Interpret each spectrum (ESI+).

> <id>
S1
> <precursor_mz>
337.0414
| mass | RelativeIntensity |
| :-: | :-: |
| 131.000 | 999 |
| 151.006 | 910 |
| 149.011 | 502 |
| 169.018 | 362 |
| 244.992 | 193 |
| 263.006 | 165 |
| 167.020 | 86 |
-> Likely metal adduct ion. (p = 0.69). Eluted at 0.1 min.

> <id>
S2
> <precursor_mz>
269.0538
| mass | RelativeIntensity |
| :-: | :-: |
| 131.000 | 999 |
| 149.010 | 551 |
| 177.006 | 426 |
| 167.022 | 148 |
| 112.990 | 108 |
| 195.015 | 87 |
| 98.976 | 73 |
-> Likely metal adduct ion. (p = 0.70). Eluted at 0.1 min.

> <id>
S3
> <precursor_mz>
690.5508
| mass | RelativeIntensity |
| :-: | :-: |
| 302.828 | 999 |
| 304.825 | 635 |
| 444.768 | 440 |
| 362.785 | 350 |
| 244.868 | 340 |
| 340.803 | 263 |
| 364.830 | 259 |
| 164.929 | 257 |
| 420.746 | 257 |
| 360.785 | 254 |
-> Likely inorganic or metal-containing ion. (p = 0.80). Eluted at 0.3 min.

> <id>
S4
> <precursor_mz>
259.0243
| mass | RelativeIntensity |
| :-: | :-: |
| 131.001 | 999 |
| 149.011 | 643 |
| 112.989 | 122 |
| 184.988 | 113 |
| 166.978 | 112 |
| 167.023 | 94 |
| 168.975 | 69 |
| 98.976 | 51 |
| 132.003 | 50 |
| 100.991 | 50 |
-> Likely metal adduct ion. (p = 0.82). Eluted at 0.1 min.

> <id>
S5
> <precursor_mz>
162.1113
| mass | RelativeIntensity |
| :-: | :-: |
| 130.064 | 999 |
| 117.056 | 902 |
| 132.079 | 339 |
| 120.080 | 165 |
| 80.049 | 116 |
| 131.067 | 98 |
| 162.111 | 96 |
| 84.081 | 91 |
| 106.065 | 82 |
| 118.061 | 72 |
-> Ion formula C7H16NO3+; adduct and structure open. Some main peaks are unassigned, so the spectrum may be mixed. Eluted at 0.3 min.

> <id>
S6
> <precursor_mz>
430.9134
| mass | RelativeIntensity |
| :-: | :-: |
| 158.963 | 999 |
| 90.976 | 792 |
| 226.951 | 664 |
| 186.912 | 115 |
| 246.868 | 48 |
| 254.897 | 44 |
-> Likely inorganic or metal-containing ion. This scan alone may not settle the call. (p = 0.65). Eluted at 0.2 min.

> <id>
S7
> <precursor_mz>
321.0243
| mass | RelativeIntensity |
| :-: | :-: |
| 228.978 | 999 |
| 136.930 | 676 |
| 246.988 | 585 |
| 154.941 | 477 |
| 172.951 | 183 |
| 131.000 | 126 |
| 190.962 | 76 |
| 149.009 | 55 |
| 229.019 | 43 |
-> Likely inorganic or metal-containing ion. (p = 0.80). Eluted at 0.4 min.

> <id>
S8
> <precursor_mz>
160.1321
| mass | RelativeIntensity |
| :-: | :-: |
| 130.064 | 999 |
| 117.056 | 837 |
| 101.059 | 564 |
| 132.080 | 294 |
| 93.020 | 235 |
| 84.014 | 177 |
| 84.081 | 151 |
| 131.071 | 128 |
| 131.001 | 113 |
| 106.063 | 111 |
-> Tentative composition C8H18NO2+. Some main peaks are unassigned, so the spectrum may be mixed. Eluted at 0.3 min.

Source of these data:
Sample origin: Mus musculus
MS platform: maXis
Study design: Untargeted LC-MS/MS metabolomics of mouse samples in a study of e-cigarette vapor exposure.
Extract: methanol
Method: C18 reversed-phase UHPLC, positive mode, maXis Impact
Data set: SEED - - E-cig
Tags: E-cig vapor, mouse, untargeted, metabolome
